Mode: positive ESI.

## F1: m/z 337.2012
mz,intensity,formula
79.0545,31,C6H7+
81.0701,36,C6H9+
91.0543,56,C7H7+
93.0700,40,C7H9+
95.0856,34,C7H11+
105.0700,45,C8H9+
107.0856,35,C8H11+
119.0857,43,C9H11+
121.1013,32,C9H13+
131.0856,39,C10H11+
133.1012,31,C10H13+
145.1013,35,C11H13+
305.1752,37,C18H25O4+
305.2588,100,
Best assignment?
Ion formula C19H29O5+; adduct and structure open. It comes off at 9.5 min.

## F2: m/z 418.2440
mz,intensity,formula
111.0442,31,C6H7O2+
129.0548,37,C6H9O3+
153.0912,30,C9H13O2+
201.1119,60,C10H17O4+
213.0917,32,C14H13O2+
227.1071,61,C15H15O2+
245.1174,40,
255.1018,46,
259.1330,44,
273.1123,30,
287.1282,100,C17H19O4+
305.1383,52,C17H21O5+
319.1547,35,C18H23O5+
337.1648,43,C18H25O6+
Annotation?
Tentative composition C20H36NO8+. It comes off at 9.6 min.

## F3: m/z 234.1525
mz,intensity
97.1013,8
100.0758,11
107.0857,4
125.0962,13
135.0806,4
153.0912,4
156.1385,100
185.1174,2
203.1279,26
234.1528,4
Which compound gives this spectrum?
Formula candidates: C11H24NO2S+ 0.72. The first would be C11H23NO2S as [M+H]+. If C11H24NO2S+: main product ions: 156.1385 C9H18NO+, 125.0962 C8H13O+, 100.0758 C5H10NO+, 97.1013 C7H13+. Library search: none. It comes off at 9.5 min.

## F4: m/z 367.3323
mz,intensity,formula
81.0701,1,
83.0857,2,
93.0700,2,
107.0856,2,
149.1326,3,C11H17+
166.1591,6,C11H20N+
183.1857,63,C11H23N2+
184.1696,5,C11H22NO+
349.3217,47,C22H41N2O+
367.3323,100,precursor
Best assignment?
[M+H]+ of C22H42N2O2, probably 1,13-diazacyclotetracosane-2,14-dione, O=C1CCCCCCCCCCNC(=O)CCCCCCCCCCN1. It comes off at 9.5 min.
Ranked candidates for C22H42N2O2 [M+H]+: 1,13-diazacyclotetracosane-2,14-dione, O=C1CCCCCCCCCCNC(=O)CCCCCCCCCCN1 0.77; not listed 0.23

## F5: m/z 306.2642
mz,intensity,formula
85.0286,9,C4H5O2+
95.0856,4,C7H11+
97.1012,5,C7H13+
99.0806,4,C6H11O+
107.0856,5,C8H11+
115.0391,7,C5H7O3+
125.0962,7,C8H13O+
130.1593,4,
145.1224,100,C8H17O2+
177.1276,12,
203.1276,10,
271.1697,7,
289.1805,8,
289.2370,7,C16H33O4+
Best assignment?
Tentative composition C16H36NO4+. It comes off at 9.5 min.

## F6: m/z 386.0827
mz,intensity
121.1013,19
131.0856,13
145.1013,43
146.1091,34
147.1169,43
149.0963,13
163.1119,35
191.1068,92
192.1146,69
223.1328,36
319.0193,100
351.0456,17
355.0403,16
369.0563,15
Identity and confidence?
Neutral losses: NH3 to 369.0563, CH5N to 355.0403, H2O + NH3 to 351.0456. Formula candidates: C14H16N3O10+ 0.56. The first would be C14H15N3O10 as [M+H]+. If C14H16N3O10+: assigned ions: 369.0563 C14H13N2O10+, 355.0403 C13H11N2O10+, 351.0456 C14H11N2O9+, 319.0193 C13H7N2O8+, 191.1068 C12H15O2+, 163.1119 C11H15O+, 149.0963 C10H13O+, 147.1169 C11H15+, 145.1013 C11H13+, 131.0856 C10H11+, 121.1013 C9H13+. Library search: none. It comes off at 9.6 min.

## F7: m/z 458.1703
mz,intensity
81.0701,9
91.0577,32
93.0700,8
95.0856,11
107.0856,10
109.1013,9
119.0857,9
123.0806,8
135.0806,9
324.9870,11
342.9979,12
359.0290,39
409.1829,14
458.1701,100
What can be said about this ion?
Likely siloxane background ion. This scan alone may not settle the call. It comes off at 9.4 min.

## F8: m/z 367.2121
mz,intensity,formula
81.0702,42,C6H9+
93.0701,41,C7H9+
95.0493,41,C6H7O+
95.0857,48,C7H11+
107.0857,51,C8H11+
109.0650,45,C7H9O+
109.1013,42,C8H13+
119.0858,50,C9H11+
121.1013,41,C9H13+
133.1013,48,C10H13+
165.0914,43,C10H13O2+
191.1433,100,C13H19O+
317.1765,41,
367.2141,73,precursor
Identity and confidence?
C20H31O6+; most likely C20H30O6 as [M+H]+. No structure assigned. It comes off at 9.4 min.

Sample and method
Source given for the study: environmental samples
Mass spectrometer: Q Exactive
Study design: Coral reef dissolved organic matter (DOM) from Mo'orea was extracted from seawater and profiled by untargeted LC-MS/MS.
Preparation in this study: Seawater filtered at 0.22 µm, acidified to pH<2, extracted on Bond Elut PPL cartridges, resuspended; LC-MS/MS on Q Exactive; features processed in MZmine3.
Setting: coral reef, Mo'orea
Method: Q Exactive LC-MS/MS, PPL extract
Material: seawater DOM (PPL extract)
Title: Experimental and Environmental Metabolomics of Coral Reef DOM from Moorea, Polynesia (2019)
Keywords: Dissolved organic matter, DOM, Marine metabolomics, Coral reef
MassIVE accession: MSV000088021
